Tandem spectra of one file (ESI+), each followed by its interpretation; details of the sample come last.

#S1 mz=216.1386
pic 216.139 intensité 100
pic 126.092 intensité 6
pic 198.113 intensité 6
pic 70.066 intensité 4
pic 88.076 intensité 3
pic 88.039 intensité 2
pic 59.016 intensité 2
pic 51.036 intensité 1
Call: Tentative composition C14H18NO+. Retention time: 1.2 min.
Annotated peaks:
  216.139 = precursor
  126.092 = C7H12NO+ loss of C7H6
  88.076 = C4H10NO+ loss of C10H8
  70.066 = C4H8N+ loss of C10H10O

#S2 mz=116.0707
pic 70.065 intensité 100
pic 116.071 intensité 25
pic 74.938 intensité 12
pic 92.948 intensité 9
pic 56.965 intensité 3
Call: [M+H]+ of C5H9NO2; best candidate, uncertain: Proline, O=C(O)C1CCCN1. Likely class: Carboxylic acids and derivatives. Retention time: 1.2 min.
Annotated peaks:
  116.071 = precursor
  70.065 = C4H8N+ loss of CH2O2
Ranked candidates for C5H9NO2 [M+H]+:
  Proline, O=C(O)C1CCCN1 64%
  something else 36%

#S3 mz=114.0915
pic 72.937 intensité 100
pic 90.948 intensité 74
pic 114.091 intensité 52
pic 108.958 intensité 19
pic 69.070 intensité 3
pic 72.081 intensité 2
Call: Tentative composition C6H12NO+. Some main peaks are unassigned, so the spectrum may be mixed. Retention time: 1.2 min.

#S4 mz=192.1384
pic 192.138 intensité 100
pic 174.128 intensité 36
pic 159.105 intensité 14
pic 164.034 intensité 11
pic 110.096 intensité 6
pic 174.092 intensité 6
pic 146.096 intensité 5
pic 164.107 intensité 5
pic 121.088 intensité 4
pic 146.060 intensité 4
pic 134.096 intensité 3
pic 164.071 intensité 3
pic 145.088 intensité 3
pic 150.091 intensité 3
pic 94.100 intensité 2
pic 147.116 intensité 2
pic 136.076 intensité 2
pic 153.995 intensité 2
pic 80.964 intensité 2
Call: Ion C12H18NO+, likely [M+H]+ of C12H17NO; structure open. Retention time: 1.2 min.
Annotated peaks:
  192.138 = precursor
  174.128 = C12H16N+ loss of H2O
  164.107 = C10H14NO+ loss of C2H4
  159.105 = C11H13N+•
  150.091 = C9H12NO+ loss of C3H6
  146.096 = C10H12N+ loss of C2H6O
  136.076 = C8H10NO+ loss of C4H8
  134.096 = C9H12N+ loss of C3H6O
  110.096 = C7H12N+ loss of C5H6O

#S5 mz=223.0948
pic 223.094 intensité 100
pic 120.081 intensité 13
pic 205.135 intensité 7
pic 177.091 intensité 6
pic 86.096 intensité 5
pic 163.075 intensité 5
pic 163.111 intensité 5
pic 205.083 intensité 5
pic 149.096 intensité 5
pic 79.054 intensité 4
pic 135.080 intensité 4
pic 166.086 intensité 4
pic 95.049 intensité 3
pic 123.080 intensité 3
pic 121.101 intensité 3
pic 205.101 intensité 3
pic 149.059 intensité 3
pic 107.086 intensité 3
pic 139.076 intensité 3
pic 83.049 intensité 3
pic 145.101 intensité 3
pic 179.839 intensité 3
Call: Losses from the precursor: C2H4O2 to 163.075. Low-mass fragments fit 149.096 C10H13O+, 135.080 C9H11O+, 123.080 C8H11O+, 120.081 C8H10N+, 107.086 C8H11+, 95.049 C6H7O+, 86.096 C5H12N+, 83.049 C5H7O+, 79.054 C6H7+. Commonly read as 120.081 (phenylalanine immonium), 86.096 (leucine or isoleucine immonium), though other structures fit. No formula scored well. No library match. Retention time: 1.3 min.

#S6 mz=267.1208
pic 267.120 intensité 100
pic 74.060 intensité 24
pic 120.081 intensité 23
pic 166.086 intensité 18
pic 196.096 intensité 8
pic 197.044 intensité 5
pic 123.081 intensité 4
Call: Low-mass fragments fit 123.081 C8H11O+, 120.081 C8H10N+, 74.060 C3H8NO+. Commonly read as 120.081 (phenylalanine immonium), though other structures fit. No formula scored well. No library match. Retention time: 1.3 min.

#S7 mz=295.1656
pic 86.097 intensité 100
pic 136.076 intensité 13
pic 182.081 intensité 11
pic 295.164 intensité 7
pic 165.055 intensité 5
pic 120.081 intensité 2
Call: Tentatively H-Leu-Tyr-OH, CC(C)CC(N)C(=O)NC(Cc1ccc(O)cc1)C(=O)O or a related isomer (C15H22N2O4, [M+H]+). Retention time: 1.3 min.
Annotated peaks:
  295.164 = precursor
  182.081 = C9H12NO3+ loss of C6H11NO
  165.055 = C9H9O3+ loss of C6H14N2O
  136.076 = C8H10NO+ loss of C7H13NO3
  86.097 = C5H12N+
Ranked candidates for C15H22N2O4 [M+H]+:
  H-Leu-Tyr-OH, CC(C)CC(N)C(=O)NC(Cc1ccc(O)cc1)C(=O)O 65%
  Ile-Tyr, CCC(C)C(N)C(=O)NC(Cc1ccc(O)cc1)C(=O)O 11%
  something else 24%

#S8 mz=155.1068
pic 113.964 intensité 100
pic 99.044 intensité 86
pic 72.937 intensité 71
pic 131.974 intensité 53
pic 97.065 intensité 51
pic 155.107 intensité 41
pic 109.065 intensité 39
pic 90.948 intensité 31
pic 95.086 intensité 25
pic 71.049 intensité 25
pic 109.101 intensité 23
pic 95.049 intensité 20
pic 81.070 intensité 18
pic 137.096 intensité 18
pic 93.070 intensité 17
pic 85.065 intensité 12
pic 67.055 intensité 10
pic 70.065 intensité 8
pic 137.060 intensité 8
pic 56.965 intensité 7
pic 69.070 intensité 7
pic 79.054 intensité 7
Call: Ion C9H15O2+, likely [M+H]+ of C9H14O2; structure open. Retention time: 1.4 min.
Annotated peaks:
  155.107 = precursor
  137.096 = C9H13O+ loss of H2O
  109.101 = C8H13+ loss of CH2O2
  109.065 = C7H9O+ loss of C2H6O
  99.044 = C5H7O2+ loss of C4H8
  97.065 = C6H9O+ loss of C3H6O
  95.086 = C7H11+ loss of C2H4O2
  95.049 = C6H7O+ loss of C3H8O
  93.070 = C7H9+ loss of C2H6O2
  85.065 = C5H9O+ loss of C4H6O
  81.070 = C6H9+ loss of C3H6O2
  79.054 = C6H7+ loss of C3H8O2
  71.049 = C4H7O+ loss of C5H8O
  69.070 = C5H9+ loss of C4H6O2
  67.055 = C5H7+ loss of C4H8O2

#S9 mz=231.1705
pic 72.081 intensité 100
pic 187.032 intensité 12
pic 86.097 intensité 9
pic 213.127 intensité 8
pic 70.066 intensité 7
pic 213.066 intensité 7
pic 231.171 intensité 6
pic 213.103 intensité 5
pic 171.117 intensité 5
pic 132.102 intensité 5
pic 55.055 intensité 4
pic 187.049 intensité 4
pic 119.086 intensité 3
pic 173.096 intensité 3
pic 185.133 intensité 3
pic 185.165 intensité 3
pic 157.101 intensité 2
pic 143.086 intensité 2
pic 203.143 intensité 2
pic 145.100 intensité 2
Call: Ion C11H23N2O3+, likely [M+H]+ of C11H22N2O3; structure open. A better scan would help confirm this. Retention time: 1.4 min.
Annotated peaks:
  231.171 = precursor
  132.102 = C6H14NO2+ loss of C5H9NO
  86.097 = C5H12N+ loss of C6H11NO3
  72.081 = C4H10N+ loss of C7H13NO3
  70.066 = C4H8N+ loss of C7H15NO3
  55.055 = C4H7+ loss of C7H16N2O3
Ranked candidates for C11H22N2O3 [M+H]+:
  Valylleucine, CC(C)CC(NC(=O)C(N)C(C)C)C(=O)O 22%
  ValylIsoleucine, CCC(C)C(NC(=O)C(N)C(C)C)C(=O)O 5%
  something else 73%

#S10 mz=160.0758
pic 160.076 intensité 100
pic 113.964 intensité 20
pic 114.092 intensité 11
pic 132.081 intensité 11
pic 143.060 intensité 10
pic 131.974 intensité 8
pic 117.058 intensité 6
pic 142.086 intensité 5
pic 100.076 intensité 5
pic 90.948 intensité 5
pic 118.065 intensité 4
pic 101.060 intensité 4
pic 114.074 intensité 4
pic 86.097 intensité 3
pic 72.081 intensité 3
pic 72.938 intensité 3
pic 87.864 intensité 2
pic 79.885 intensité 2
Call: Tentative composition C10H10NO+. Retention time: 1.4 min.

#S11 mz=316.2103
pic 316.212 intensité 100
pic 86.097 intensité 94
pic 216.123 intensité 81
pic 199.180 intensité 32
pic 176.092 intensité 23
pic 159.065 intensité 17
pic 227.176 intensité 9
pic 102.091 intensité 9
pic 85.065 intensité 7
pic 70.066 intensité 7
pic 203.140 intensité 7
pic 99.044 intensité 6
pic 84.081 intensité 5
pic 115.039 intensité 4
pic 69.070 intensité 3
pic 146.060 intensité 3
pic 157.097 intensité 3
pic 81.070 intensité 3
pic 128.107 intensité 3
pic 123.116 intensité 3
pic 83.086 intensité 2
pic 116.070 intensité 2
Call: [M+H]+ of C16H29NO5; best candidate, uncertain: COC(=O)CCC(=O)OCCN1C(C)(C)CC(O)CC1(C)C. Retention time: 1.5 min.
Annotated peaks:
  316.212 = precursor
  216.123 = C10H18NO4+ loss of C6H12O
  176.092 = C7H14NO4+ loss of C9H16O
  159.065 = C7H11O4+ loss of C9H19NO
  115.039 = C5H7O3+
  102.091 = C5H12NO+
  99.044 = C5H7O2+
  86.097 = C5H12N+
  85.065 = C5H9O+
  84.081 = C5H10N+
  70.066 = C4H8N+
Ranked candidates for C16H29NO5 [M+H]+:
  COC(=O)CCC(=O)OCCN1C(C)(C)CC(O)CC1(C)C 56%
  C=C(CC(=O)OC)OOCCN1C(C)(C)CC(O)CC1(C)C 4%
  something else 40%

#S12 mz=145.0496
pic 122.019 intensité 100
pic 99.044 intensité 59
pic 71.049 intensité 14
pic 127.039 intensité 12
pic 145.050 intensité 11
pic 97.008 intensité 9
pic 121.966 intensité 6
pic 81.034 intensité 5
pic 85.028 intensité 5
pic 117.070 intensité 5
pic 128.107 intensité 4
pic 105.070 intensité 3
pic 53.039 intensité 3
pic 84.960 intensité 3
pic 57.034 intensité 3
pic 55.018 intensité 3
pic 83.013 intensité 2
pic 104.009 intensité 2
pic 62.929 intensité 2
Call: Composition C6H9O4+; not identified further. Retention time: 1.5 min.

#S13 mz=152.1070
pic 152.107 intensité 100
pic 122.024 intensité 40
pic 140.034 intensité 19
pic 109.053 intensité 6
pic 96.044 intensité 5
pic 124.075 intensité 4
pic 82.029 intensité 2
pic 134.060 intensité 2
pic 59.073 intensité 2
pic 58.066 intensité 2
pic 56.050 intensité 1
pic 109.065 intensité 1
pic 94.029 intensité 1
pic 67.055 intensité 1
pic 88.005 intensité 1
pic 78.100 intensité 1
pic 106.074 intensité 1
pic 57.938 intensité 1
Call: Tentative composition C9H14NO+. Retention time: 1.6 min.

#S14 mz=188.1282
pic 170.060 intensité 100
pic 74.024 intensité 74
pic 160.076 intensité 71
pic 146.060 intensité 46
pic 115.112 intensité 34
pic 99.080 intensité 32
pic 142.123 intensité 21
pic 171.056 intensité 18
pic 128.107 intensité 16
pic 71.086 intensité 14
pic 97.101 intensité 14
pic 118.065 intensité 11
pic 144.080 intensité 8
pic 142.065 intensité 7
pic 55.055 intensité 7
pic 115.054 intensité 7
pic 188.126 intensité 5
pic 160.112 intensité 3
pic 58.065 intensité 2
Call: Composition C9H18NO3+; not identified further. Retention time: 1.6 min.

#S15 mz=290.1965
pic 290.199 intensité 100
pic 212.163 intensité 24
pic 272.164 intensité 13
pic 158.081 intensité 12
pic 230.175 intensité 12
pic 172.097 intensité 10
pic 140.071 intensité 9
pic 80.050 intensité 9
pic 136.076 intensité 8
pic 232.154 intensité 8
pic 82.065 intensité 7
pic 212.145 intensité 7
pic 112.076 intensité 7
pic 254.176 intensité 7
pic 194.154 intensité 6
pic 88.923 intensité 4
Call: Losses from the precursor: 2 H2O to 254.176, C2H4O2 to 230.175. Low-mass fragments fit 172.097 C8H14NO3+, 158.081 C7H12NO3+, 112.076 C6H10NO+, 82.065 C5H8N+, 80.050 C5H6N+. No formula scored well. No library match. Retention time: 1.6 min.

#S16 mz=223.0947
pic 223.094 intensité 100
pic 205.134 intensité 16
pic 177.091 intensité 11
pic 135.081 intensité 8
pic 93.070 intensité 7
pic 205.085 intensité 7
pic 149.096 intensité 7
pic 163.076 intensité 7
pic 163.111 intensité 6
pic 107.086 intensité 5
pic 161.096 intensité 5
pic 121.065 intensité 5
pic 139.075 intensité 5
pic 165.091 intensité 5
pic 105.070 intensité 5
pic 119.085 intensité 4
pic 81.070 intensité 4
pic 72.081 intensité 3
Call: Losses from the precursor: H2O to 205.085. Low-mass fragments fit 161.096 C11H13O+, 149.096 C10H13O+, 119.085 C9H11+, 107.086 C8H11+, 105.070 C8H9+, 93.070 C7H9+, 81.070 C6H9+, 72.081 C4H10N+. No formula scored well. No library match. Retention time: 1.6 min.

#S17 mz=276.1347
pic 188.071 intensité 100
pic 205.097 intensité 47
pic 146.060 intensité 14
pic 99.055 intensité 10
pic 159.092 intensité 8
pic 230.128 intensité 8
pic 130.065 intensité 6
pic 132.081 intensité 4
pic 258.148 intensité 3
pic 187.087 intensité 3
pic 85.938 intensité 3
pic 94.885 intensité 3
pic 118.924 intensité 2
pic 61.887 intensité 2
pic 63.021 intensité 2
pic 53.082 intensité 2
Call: [M+H]+ of C14H17N3O3; probably Alanyl-tryptophan, CC(N)C(=O)NC(Cc1c[nH]c2ccccc12)C(=O)O or a near isomer. Retention time: 1.7 min.
Annotated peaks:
  230.128 = C13H16N3O+ loss of CH2O2
  205.097 = C11H13N2O2+ loss of C3H5NO
  188.071 = C11H10NO2+ loss of C3H8N2O
  159.092 = C10H11N2+ loss of C4H7NO3
  146.060 = C9H8NO+ loss of C5H10N2O2
  132.081 = C9H10N+ loss of C5H8N2O3
  130.065 = C9H8N+ loss of C5H10N2O3
  99.055 = C4H7N2O+ loss of C10H11NO2
Ranked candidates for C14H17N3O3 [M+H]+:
  Alanyl-tryptophan, CC(N)C(=O)NC(Cc1c[nH]c2ccccc12)C(=O)O 73%
  something else 27%

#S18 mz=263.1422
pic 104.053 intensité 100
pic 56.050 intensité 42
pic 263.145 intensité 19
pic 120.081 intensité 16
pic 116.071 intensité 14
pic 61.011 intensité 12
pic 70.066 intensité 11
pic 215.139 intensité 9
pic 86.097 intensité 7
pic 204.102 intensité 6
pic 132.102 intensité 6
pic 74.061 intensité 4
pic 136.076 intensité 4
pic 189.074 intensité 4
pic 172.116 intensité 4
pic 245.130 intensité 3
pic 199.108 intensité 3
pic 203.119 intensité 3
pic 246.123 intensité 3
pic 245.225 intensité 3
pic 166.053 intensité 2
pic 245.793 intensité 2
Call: Ion C11H23N2O3S+, likely [M+H]+ of C11H22N2O3S; structure open. Retention time: 1.7 min.
Annotated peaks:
  263.145 = precursor
  215.139 = C10H19N2O3+ loss of CH4S
  136.076 = C8H10NO+ loss of C3H13NO2S
  132.102 = C6H14NO2+ loss of C5H9NOS
  120.081 = C8H10N+ loss of C3H13NO3S
  116.071 = C5H10NO2+ loss of C6H13NOS
  104.053 = C4H10NS+ loss of C7H13NO3
  86.097 = C5H12N+ loss of C6H11NO3S
  74.061 = C3H8NO+ loss of C8H15NO2S
  70.066 = C4H8N+ loss of C7H15NO3S
  61.011 = C2H5S+
  56.050 = C3H6N+
Ranked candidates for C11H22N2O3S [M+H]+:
  methionylisoleucine, CCC(C)C(NC(=O)C(N)CCSC)C(=O)O 30%
  Met-Leu, CSCCC(N)C(=O)NC(CC(C)C)C(=O)O 17%
  something else 53%

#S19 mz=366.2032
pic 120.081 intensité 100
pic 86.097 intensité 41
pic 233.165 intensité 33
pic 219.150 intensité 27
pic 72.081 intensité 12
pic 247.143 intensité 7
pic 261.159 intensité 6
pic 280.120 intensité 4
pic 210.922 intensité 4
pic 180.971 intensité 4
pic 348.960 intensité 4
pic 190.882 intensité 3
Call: Tentatively Phe-Leu-Ser, CC(C)CC(NC(=O)C(N)Cc1ccccc1)C(=O)NC(CO)C(=O)O or a related isomer (C18H27N3O5, [M+H]+). Retention time: 1.9 min.
Annotated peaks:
  261.159 = C15H21N2O2+ loss of C3H7NO3
  247.143 = C14H19N2O2+ loss of C4H9NO3
  233.165 = C14H21N2O+ loss of C4H7NO4
  219.150 = C13H19N2O+ loss of C5H9NO4
  120.081 = C8H10N+
  86.097 = C5H12N+
  72.081 = C4H10N+
Ranked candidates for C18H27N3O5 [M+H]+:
  Phe-Ile-Ser, CCC(C)C(NC(=O)C(N)Cc1ccccc1)C(=O)NC(CO)C(=O)O 17%
  Phe-Leu-Ser, CC(C)CC(NC(=O)C(N)Cc1ccccc1)C(=O)NC(CO)C(=O)O 17%
  Leu-Phe-Ser, CC(C)CC(N)C(=O)NC(Cc1ccccc1)C(=O)NC(CO)C(=O)O 3%
  something else 63%

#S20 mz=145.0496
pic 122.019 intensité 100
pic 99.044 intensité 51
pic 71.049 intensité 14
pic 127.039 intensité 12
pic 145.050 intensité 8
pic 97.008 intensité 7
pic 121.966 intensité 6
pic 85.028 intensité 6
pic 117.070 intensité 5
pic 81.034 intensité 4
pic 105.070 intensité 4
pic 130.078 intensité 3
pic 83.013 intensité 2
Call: Composition C6H9O4+; not identified further. Retention time: 1.9 min.

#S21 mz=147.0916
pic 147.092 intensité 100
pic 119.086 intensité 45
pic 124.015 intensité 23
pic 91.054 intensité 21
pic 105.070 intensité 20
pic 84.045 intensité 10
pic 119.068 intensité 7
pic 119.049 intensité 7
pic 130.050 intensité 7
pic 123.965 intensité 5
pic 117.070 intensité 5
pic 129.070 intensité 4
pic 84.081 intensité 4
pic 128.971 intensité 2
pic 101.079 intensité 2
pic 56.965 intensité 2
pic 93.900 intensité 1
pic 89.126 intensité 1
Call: Ion C9H11N2+, likely [M+H]+ of C9H10N2; structure open. Retention time: 1.9 min.

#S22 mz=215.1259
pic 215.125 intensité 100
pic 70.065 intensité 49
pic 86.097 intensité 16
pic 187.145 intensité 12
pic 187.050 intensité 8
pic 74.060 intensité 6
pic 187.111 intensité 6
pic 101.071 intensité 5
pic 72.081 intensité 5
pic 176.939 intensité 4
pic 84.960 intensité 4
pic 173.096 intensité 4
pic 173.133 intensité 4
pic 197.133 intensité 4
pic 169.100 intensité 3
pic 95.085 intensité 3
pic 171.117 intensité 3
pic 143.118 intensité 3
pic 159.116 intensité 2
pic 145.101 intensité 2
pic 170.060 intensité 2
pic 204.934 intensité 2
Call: Likely inorganic or metal-containing ion. A better scan would help confirm this. Retention time: 1.9 min.

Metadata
Source given for the study: environmental samples
Mass spectrometer: Q Exactive
Method: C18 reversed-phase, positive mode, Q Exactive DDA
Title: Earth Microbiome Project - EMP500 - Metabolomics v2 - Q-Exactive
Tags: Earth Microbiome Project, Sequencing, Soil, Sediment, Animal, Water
